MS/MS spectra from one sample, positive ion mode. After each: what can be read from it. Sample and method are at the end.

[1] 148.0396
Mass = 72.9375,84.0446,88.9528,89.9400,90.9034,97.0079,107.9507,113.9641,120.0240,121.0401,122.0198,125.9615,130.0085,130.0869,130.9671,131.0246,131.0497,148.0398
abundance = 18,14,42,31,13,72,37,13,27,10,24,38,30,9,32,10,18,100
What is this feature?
Best ion formula, uncertain: C8H6NO2+. This spectrum alone may not be enough to confirm it. Some main peaks are unassigned, so the spectrum may be mixed. RT 0.1 min.

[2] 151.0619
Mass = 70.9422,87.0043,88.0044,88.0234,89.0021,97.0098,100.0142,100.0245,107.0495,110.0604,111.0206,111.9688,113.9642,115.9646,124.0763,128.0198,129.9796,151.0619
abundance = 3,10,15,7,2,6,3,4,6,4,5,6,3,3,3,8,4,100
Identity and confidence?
Best ion formula, uncertain: C5H12NO2S+. What was isolated is the M+1 isotope of that ion. RT 0.1 min.

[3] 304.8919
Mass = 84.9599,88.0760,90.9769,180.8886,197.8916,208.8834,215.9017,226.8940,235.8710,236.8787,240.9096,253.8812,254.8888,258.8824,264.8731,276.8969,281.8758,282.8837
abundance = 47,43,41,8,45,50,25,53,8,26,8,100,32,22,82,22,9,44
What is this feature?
Likely inorganic or metal-containing ion. RT 0.2 min.

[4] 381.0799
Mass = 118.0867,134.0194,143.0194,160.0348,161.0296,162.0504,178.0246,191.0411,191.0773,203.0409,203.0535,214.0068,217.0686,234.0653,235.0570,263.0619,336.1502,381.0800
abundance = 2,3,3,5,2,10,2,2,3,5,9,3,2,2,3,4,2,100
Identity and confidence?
Fragments with one fitting formula: 118.0867 C5H12NO2+. RT 0.3 min.

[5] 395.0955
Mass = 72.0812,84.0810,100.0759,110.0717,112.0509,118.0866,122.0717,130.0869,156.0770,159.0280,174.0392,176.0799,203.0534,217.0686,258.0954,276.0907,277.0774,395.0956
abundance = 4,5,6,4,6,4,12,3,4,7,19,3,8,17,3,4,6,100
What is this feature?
Fragments with one fitting formula: 156.0770 C6H10N3O2+, 130.0869 C6H12NO2+, 122.0717 C6H8N3+, 118.0866 C5H12NO2+, 112.0509 C4H6N3O+, 110.0717 C5H8N3+, 100.0759 C5H10NO+, 84.0810 C5H10N+, 72.0812 C4H10N+. Often a marker: 110.0717 (histidine immonium), 84.0810 (lysine or pipecolate immonium); isomers are possible. RT 0.3 min.

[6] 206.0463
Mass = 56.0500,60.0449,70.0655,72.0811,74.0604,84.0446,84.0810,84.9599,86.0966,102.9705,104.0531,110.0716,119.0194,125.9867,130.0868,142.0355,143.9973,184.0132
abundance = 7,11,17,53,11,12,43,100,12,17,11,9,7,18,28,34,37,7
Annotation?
Likely metal adduct ion. RT 0.3 min.

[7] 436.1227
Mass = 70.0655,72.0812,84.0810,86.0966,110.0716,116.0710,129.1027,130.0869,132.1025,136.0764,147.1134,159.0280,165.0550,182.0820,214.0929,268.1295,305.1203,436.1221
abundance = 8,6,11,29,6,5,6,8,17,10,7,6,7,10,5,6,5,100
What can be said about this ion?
Fragments with one fitting formula: 147.1134 C6H15N2O2+, 136.0764 C8H10NO+, 132.1025 C6H14NO2+, 130.0869 C6H12NO2+, 129.1027 C6H13N2O+, 116.0710 C5H10NO2+, 110.0716 C5H8N3+, 86.0966 C5H12N+, 84.0810 C5H10N+, 72.0812 C4H10N+, 70.0655 C4H8N+. Often a marker: 136.0764 (tyrosine immonium), 110.0716 (histidine immonium), 86.0966 (leucine or isoleucine immonium); isomers are possible. RT 0.3 min.

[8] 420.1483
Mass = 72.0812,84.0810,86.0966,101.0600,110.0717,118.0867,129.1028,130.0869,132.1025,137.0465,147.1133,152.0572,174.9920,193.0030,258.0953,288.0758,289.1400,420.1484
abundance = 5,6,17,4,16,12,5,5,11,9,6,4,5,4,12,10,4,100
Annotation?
Likely formula C15H27NO11 ([M+Na]+, ion C15H27NNaO11+). This scan alone may not settle the call. RT 0.4 min.
Possible structures for C15H27NO11 [M+Na]+ (probability): COC1OC(CO)C(O)C(OC2OC(CO)C(O)C(O)C2O)C1NC(C)=O, p=0.11 | beta-Galp-(1->4)-GlcpNAc-OMe, COC1OC(CO)C(OC2OC(CO)C(O)C(O)C2O)C(O)C1NC(C)=O, p=0.03 | none of these, p=0.86
Peak assignments: 72.0812 C4H10N+ | 84.0810 C5H10N+ | 86.0966 C5H12N+ | 101.0600 C5H9O2+ | 118.0867 C5H12NO2+ | 130.0869 C6H12NO2+ | 132.1025 C6H14NO2+ | 258.0953 C9H17NNaO6+ (loss of C6H10O5) | 420.1484 precursor

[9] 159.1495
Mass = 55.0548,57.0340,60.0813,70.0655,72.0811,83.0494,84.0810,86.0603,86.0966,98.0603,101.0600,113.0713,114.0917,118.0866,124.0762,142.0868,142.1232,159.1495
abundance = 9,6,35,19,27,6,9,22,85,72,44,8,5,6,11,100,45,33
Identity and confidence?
Likely formula C8H18N2O ([M+H]+, ion C8H19N2O+). RT 0.4 min.
Possible structures for C8H18N2O [M+H]+ (probability): C3:0 Cadaverine, CCC(=O)NCCCCCN, p=0.22 | none of these, p=0.78
Peak assignments: 55.0548 C4H7+ (loss of C4H12N2O) | 57.0340 C3H5O+ (loss of C5H14N2) | 60.0813 C3H10N+ (loss of C5H9NO) | 70.0655 C4H8N+ (loss of C4H11NO) | 72.0811 C4H10N+ (loss of C4H9NO) | 83.0494 C5H7O+ (loss of C3H12N2) | 84.0810 C5H10N+ (loss of C3H9NO) | 86.0603 C4H8NO+ (loss of C4H11N) | 86.0966 C5H12N+ (loss of C3H7NO) | 114.0917 C6H12NO+ (loss of C2H7N) | 142.1232 C8H16NO+ (loss of NH3) | 159.1495 precursor

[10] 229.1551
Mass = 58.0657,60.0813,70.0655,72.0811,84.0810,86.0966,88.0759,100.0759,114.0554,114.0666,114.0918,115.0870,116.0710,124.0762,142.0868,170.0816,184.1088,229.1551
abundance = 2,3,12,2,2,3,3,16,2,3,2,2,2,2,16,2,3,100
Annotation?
Tentatively Tmap, CC(C(=O)N1CCCC1C(=O)[O-])[N+](C)(C)C (C11H21N2O3, [M]+). Likely class: Carboxylic acids and derivatives. RT 0.4 min.
Possible structures for C11H20N2O3 [M]+ (probability): Tmap, CC(C(=O)N1CCCC1C(=O)[O-])[N+](C)(C)C, p=0.64 | none of these, p=0.36
Peak assignments: 58.0657 C3H8N+ (loss of C8H13NO3) | 60.0813 C3H10N+ (loss of C8H11NO3) | 70.0655 C4H8N+ (loss of C7H13NO3) | 72.0811 C4H10N+ (loss of C7H11NO3) | 84.0810 C5H10N+ (loss of C6H11NO3) | 86.0966 C5H12N+ (loss of C6H9NO3) | 88.0759 C4H10NO+ (loss of C7H11NO2) | 100.0759 C5H10NO+ (loss of C6H11NO2) | 114.0554 C5H8NO2+ (loss of C6H13NO) | 114.0918 C6H12NO+ (loss of C5H9NO2) | 115.0870 C5H11N2O+ (loss of C6H10O2) | 116.0710 C5H10NO2+ (loss of C6H11NO) | 124.0762 C7H10NO+ (loss of C4H11NO2) | 142.0868 C7H12NO2+ (loss of C4H9NO) | 170.0816 C8H12NO3+ (loss of C3H9N) | 229.1551 precursor

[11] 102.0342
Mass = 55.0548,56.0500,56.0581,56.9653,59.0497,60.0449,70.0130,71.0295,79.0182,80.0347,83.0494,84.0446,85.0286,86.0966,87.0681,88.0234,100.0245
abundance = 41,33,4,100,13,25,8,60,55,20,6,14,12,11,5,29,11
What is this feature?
No annotation. RT 0.4 min.

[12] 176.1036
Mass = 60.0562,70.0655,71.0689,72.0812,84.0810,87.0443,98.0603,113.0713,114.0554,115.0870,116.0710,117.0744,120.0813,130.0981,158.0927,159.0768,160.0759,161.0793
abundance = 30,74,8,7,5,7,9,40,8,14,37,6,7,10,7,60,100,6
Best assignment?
Tentatively Citrulline, NC(=O)NCCCC(N)C(=O)O (C6H13N3O3, [M+H]+). RT 0.5 min.
Possible structures for C6H13N3O3 [M+H]+ (probability): Citrulline, NC(=O)NCCCC(N)C(=O)O, p=0.57 | none of these, p=0.43
Peak assignments: 70.0655 C4H8N+ (loss of C2H6N2O3) | 72.0812 C4H10N+ (loss of C2H4N2O3) | 84.0810 C5H10N+ (loss of CH4N2O3) | 87.0443 C4H7O2+ (loss of C2H7N3O) | 98.0603 C5H8NO+ (loss of CH6N2O2) | 113.0713 C5H9N2O+ (loss of CH5NO2) | 114.0554 C5H8NO2+ (loss of CH6N2O) | 115.0870 C5H11N2O+ (loss of CH3NO2) | 116.0710 C5H10NO2+ (loss of CH4N2O) | 130.0981 C5H12N3O+ (loss of CH2O2) | 158.0927 C6H12N3O2+ (loss of H2O) | 159.0768 C6H11N2O3+ (loss of NH3)

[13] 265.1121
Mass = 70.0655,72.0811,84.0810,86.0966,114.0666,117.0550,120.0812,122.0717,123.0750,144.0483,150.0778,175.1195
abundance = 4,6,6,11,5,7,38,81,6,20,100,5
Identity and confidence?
Composition C12H17N4OS+; not identified further. Likely class: Diazines. RT 0.5 min.
Peak assignments: 70.0655 C4H8N+ (loss of C8H9N3OS) | 72.0811 C4H10N+ (loss of C8H7N3OS) | 84.0810 C5H10N+ (loss of C7H7N3OS) | 86.0966 C5H12N+ (loss of C7H5N3OS) | 114.0666 C4H8N3O+ (loss of C8H9NS) | 120.0812 C8H10N+ (loss of C4H7N3OS) | 122.0717 C6H8N3+ (loss of C6H9NOS) | 144.0483 C6H10NOS+ (loss of C6H7N3)

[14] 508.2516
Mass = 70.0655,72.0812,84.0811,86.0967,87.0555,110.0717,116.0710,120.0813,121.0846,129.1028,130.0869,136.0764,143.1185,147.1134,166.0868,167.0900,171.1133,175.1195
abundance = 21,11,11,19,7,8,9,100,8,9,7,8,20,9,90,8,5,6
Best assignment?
Fragments with one fitting formula: 171.1133 C8H15N2O2+, 147.1134 C6H15N2O2+, 143.1185 C7H15N2O+, 136.0764 C8H10NO+, 130.0869 C6H12NO2+, 129.1028 C6H13N2O+, 120.0813 C8H10N+, 116.0710 C5H10NO2+, 110.0717 C5H8N3+, 87.0555 C3H7N2O+, 86.0967 C5H12N+, 84.0811 C5H10N+, 72.0812 C4H10N+, 70.0655 C4H8N+. Often a marker: 120.0813 (phenylalanine immonium), 86.0967 (leucine or isoleucine immonium), 70.0655 (proline immonium); isomers are possible. Tentative formulas, best first: C21H38N3O11+ (93% of fragment height). RT 0.5 min.

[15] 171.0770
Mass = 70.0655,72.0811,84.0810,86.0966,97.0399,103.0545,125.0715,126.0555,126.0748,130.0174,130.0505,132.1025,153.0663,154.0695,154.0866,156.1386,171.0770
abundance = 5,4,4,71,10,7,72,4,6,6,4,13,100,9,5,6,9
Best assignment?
Likely formula C7H10N2O3 ([M+H]+, ion C7H11N2O3+). RT 0.5 min.
Possible structures for C7H10N2O3 [M+H]+ (probability): 4-(2-oxo-1H-imidazol-3-yl)butanoic acid, O=C(O)CCCn1cc[nH]c1=O, p=0.22 | none of these, p=0.78
Peak assignments: 70.0655 C4H8N+ (loss of C3H3NO3) | 72.0811 C4H10N+ (loss of C3HNO3) | 84.0810 C5H10N+ (loss of C2HNO3) | 97.0399 C4H5N2O+ (loss of C3H6O2) | 125.0715 C6H9N2O+ (loss of CH2O2) | 126.0555 C6H8NO2+ (loss of CH3NO) | 130.0505 C5H8NO3+ (loss of C2H3N) | 153.0663 C7H9N2O2+ (loss of H2O) | 171.0770 precursor

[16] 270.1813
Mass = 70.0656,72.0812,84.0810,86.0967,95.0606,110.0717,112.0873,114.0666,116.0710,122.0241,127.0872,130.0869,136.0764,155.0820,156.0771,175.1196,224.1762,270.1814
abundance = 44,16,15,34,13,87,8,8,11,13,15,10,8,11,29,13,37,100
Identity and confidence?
Best ion formula, uncertain: C13H24N3O3+. RT 0.6 min.
Peak assignments: 70.0656 C4H8N+ | 72.0812 C4H10N+ (loss of C9H14N2O3) | 84.0810 C5H10N+ (loss of C8H14N2O3) | 86.0967 C5H12N+ (loss of C8H12N2O3) | 95.0606 C5H7N2+ (loss of C8H17NO3) | 110.0717 C5H8N3+ (loss of C8H16O3) | 112.0873 C5H10N3+ (loss of C8H14O3) | 114.0666 C4H8N3O+ (loss of C9H16O2) | 116.0710 C5H10NO2+ (loss of C8H14N2O) | 122.0241 C6H4NO2+ (loss of C7H20N2O) | 127.0872 C6H11N2O+ (loss of C7H13NO2) | 130.0869 C6H12NO2+ (loss of C7H12N2O) | 136.0764 C8H10NO+ (loss of C5H14N2O2) | 155.0820 C7H11N2O2+ (loss of C6H13NO) | 156.0771 C6H10N3O2+ (loss of C7H14O) | 224.1762 C12H22N3O+ (loss of CH2O2) | 270.1814 precursor

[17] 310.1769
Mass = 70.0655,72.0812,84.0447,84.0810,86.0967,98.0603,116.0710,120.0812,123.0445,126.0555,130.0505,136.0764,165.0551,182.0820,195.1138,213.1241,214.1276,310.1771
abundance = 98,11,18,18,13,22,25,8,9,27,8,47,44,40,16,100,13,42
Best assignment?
[M+H]+ of C15H23N3O4; probably Pro-Pro-Pro, O=C(O)C1CCCN1C(=O)C1CCCN1C(=O)C1CCCN1 or a near isomer. Likely class: Polypeptides. RT 0.6 min.
Possible structures for C15H23N3O4 [M+H]+ (probability): Pro-Pro-Pro, O=C(O)C1CCCN1C(=O)C1CCCN1C(=O)C1CCCN1, p=0.73 | none of these, p=0.27
Peak assignments: 70.0655 C4H8N+ | 72.0812 C4H10N+ | 84.0447 C4H6NO+ | 84.0810 C5H10N+ | 86.0967 C5H12N+ | 98.0603 C5H8NO+ | 116.0710 C5H10NO2+ (loss of C10H14N2O2) | 120.0812 C8H10N+ (loss of C7H14N2O4) | 123.0445 C7H7O2+ (loss of C8H17N3O2) | 126.0555 C6H8NO2+ (loss of C9H16N2O2) | 130.0505 C5H8NO3+ (loss of C10H16N2O) | 136.0764 C8H10NO+ (loss of C7H14N2O3) | 165.0551 C9H9O3+ (loss of C6H15N3O) | 182.0820 C9H12NO3+ (loss of C6H12N2O) | 195.1138 C10H15N2O2+ (loss of C5H9NO2) | 213.1241 C10H17N2O3+ (loss of C5H7NO) | 310.1771 precursor

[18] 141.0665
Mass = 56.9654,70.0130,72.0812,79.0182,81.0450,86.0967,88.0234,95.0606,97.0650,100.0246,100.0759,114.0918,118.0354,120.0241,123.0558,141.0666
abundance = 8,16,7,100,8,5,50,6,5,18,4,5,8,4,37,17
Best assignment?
Tentatively imidazole propionate, O=C(O)CCc1c[nH]cn1 (C6H8N2O2, [M+H]+). RT 0.8 min.
Possible structures for C6H8N2O2 [M+H]+ (probability): imidazole propionate, O=C(O)CCc1c[nH]cn1, p=0.69 | 2-(1,2-dihydropyrazin-2-yl)acetic acid, O=C(O)CC1C=NC=CN1, p=0.09 | none of these, p=0.22
Peak assignments: 79.0182 C5H3O+ (loss of CH6N2O) | 81.0450 C4H5N2+ (loss of C2H4O2) | 95.0606 C5H7N2+ (loss of CH2O2) | 123.0558 C6H7N2O+ (loss of H2O) | 141.0666 precursor

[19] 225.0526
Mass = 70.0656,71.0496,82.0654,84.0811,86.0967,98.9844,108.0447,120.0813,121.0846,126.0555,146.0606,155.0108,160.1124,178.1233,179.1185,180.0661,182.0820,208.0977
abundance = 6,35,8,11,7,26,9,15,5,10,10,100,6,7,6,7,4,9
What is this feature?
Fragments with one fitting formula: 126.0555 C6H8NO2+, 120.0813 C8H10N+, 108.0447 C6H6NO+, 86.0967 C5H12N+, 84.0811 C5H10N+, 82.0654 C5H8N+, 71.0496 C4H7O+, 70.0656 C4H8N+. Often a marker: 120.0813 (phenylalanine immonium); isomers are possible. RT 0.8 min.

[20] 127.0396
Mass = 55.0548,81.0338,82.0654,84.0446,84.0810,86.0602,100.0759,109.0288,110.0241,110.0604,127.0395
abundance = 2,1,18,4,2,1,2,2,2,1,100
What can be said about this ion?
Losses from the precursor: H2O to 109.0288. Fragments with one fitting formula: 109.0288 C6H5O2+, 81.0338 C5H5O+, 55.0548 C4H7+. RT 0.8 min.

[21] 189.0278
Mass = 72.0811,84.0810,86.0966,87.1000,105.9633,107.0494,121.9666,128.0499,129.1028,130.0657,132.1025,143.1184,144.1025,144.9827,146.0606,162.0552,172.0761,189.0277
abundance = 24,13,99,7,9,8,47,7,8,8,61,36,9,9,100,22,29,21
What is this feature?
Unassigned. RT 0.8 min.

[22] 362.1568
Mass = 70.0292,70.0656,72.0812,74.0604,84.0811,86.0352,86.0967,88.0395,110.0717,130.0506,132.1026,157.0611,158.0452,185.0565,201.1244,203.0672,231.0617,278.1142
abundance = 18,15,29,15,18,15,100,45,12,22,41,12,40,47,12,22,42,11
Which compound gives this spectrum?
Likely formula C14H23N3O8 ([M+H]+, ion C14H24N3O8+). Likely class: Polypeptides. RT 0.9 min.
Possible structures for C14H23N3O8 [M+H]+ (probability): Asp-Asp-Ile, CCC(C)C(NC(=O)C(CC(=O)O)NC(=O)C(N)CC(=O)O)C(=O)O, p=0.15 | Asp-Asp-Leu, CC(C)CC(NC(=O)C(CC(=O)O)NC(=O)C(N)CC(=O)O)C(=O)O, p=0.14 | none of these, p=0.71
Peak assignments: 70.0292 C3H4NO+ | 70.0656 C4H8N+ | 72.0812 C4H10N+ | 74.0604 C3H8NO+ | 84.0811 C5H10N+ | 86.0967 C5H12N+ | 88.0395 C3H6NO2+ | 110.0717 C5H8N3+ | 130.0506 C5H8NO3+ | 132.1026 C6H14NO2+ | 157.0611 C6H9N2O3+ | 158.0452 C6H8NO4+ | 185.0565 C7H9N2O4+ (loss of C7H15NO4) | 201.1244 C9H17N2O3+ (loss of C5H7NO5) | 203.0672 C7H11N2O5+ (loss of C7H13NO3) | 231.0617 C8H11N2O6+ (loss of C6H13NO2) | 278.1142 C13H16N3O4+ (loss of CH8O4)

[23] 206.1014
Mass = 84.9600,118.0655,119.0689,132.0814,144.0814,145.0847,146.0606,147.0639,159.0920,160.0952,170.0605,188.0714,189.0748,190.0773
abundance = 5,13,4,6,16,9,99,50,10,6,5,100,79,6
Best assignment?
[M+H]+ of C11H12N2O2, probably Tryptophan, NC(Cc1c[nH]c2ccccc12)C(=O)O. Likely class: Indoles and derivatives. What was isolated is the M+1 isotope of that ion. RT 1.1 min.

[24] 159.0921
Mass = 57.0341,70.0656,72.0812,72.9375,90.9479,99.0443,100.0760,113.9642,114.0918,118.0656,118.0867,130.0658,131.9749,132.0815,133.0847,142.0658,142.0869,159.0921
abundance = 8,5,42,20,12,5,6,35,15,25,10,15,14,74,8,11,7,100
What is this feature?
Best ion formula, uncertain: C10H11N2+. RT 1.1 min.

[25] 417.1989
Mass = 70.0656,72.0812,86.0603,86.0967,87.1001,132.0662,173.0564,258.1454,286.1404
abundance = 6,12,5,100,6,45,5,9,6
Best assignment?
Likely formula C17H28N4O8 ([M+H]+, ion C17H29N4O8+). RT 1.1 min.
Peak assignments: 70.0656 C4H8N+ | 72.0812 C4H10N+ | 86.0603 C4H8NO+ | 86.0967 C5H12N+ | 132.0662 C5H10NO3+ | 173.0564 C6H9N2O4+ | 258.1454 C11H20N3O4+ (loss of C6H9NO4) | 286.1404 C12H20N3O5+ (loss of C5H9NO3)

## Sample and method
Organism or sample type: Mus musculus
MS platform: Q-Exactive
Sample metadata: material: feces
Data set: assorted dataset
MassIVE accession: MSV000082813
